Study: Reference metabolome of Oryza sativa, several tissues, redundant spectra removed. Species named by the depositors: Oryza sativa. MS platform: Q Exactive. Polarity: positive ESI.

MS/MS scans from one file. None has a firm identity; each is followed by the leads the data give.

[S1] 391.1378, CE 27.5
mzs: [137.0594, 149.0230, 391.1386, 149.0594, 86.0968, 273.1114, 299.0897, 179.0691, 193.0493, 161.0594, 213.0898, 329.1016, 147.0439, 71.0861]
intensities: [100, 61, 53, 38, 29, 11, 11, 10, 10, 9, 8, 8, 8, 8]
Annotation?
Probably not a sample metabolite as such: calcium adduct ion, CaC14H27N2O8+.

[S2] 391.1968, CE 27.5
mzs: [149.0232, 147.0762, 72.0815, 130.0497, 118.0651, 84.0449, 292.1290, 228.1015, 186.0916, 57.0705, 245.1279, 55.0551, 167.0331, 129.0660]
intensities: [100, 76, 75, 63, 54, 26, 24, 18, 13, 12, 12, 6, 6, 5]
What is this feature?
Assigned ions: 149.0232 C8H5O3+, 147.0762 C5H11N2O3+. Likely formula C19H26N4O5 ([M+H]+, ion C19H27N4O5+). Class: Carboxylic acids and derivatives.

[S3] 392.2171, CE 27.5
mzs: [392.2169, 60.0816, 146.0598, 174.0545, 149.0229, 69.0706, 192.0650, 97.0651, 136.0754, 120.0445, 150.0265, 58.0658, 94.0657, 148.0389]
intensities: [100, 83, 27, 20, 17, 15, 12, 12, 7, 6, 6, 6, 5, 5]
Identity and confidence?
Fragments: 174.0545 C10H8NO2+, 146.0598 C9H8NO+, 60.0816 C3H10N+. Tentative composition C20H30N3O5+.

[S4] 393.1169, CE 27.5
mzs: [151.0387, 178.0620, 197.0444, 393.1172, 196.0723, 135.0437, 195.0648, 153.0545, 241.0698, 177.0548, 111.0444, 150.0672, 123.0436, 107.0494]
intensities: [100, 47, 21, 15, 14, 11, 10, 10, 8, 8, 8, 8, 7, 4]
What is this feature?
Likely formula C19H20O9 ([M+H]+, ion C19H21O9+).
Possible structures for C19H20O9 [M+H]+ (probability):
COc1cc(C(=O)C(CO)Oc2c(OC)cc(C(=O)O)cc2OC)ccc1O (in silico): 0.18
other: 0.82

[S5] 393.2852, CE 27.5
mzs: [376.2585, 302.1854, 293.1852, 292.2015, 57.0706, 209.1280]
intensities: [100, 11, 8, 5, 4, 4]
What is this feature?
Precursor loses NH3 to 376.2585. Tentatively CC(C)(C)C(=O)Nc1cc(NC(=O)C(C)(C)C)cc(NC(=O)C(C)(C)C)c1 (C21H33N3O3, [M+NH4]+). Class: Benzene and substituted derivatives.
Possible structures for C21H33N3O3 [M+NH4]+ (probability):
CC(C)(C)C(=O)Nc1cc(NC(=O)C(C)(C)C)cc(NC(=O)C(C)(C)C)c1: 0.65
N-[3,5-bis(2-methylbutanoylamino)phenyl]-2-methylbutanamide, CCC(C)C(=O)Nc1cc(NC(=O)C(C)CC)cc(NC(=O)C(C)CC)c1: 0.05
other: 0.30

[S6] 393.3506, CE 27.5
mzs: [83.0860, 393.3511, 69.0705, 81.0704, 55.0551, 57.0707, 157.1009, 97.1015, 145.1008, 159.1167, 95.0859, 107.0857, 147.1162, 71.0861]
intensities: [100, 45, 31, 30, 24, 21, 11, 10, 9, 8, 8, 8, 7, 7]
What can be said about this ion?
Tentative composition C29H45+.
Possible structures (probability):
7alpha-Hydroxystigmasterol, CCC(C=CC(C)C1CCC2C3C(O)C=C4CC(O)CCC4(C)C3CCC12C)C(C)C as [M+H-2H2O]+: 0.08
CCC(C=CC(C)C1CCC2C3C=CC4=CC=CCC4(C)C3CCC12C)C(C)C as [M+H]+: 0.05
CCC(C=CC(C)C1CCC2C3CC=C4CC(O)CC(O)C4(C)C3CCC12C)C(C)C as [M+H-2H2O]+: 0.05
other: 0.82

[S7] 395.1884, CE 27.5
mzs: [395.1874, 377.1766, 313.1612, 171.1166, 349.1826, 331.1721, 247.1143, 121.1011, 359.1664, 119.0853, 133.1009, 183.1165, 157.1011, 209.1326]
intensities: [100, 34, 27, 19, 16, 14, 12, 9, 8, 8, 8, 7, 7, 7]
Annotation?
Precursor loses CH2O2 to 349.1826, CH2O2 + H2O to 331.1721. Small ions: 171.1166 C13H15+, 157.1011 C12H13+, 133.1009 C10H13+, 121.1011 C9H13+, 119.0853 C9H11+.

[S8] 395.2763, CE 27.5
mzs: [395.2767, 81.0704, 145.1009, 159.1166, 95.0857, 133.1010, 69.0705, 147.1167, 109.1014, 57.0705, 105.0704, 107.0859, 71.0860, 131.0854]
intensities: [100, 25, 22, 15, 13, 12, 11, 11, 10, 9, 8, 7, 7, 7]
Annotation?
Small ions: 159.1166 C12H15+, 145.1009 C11H13+, 133.1010 C10H13+, 95.0857 C7H11+, 81.0704 C6H9+. Candidate ion formulas, none certain: C27H39S+, score 0.14; C21H40NaO5+, score 0.11.
